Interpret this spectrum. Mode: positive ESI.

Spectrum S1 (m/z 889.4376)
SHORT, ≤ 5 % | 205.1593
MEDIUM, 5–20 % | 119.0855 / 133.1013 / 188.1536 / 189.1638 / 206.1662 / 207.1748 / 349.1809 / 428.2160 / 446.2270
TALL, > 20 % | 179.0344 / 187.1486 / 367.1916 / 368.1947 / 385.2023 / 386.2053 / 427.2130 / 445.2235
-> By mass alone: 133.1013 C10H13+, 119.0855 C9H11+. It comes off at 272 s.

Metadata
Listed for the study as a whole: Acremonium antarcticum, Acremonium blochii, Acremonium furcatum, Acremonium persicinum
Instrument: impact HD
Preparation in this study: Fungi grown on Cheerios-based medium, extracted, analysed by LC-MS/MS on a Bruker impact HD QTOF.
Method: LC-MS/MS, Bruker impact HD
Medium: Cheerios-based medium
Study: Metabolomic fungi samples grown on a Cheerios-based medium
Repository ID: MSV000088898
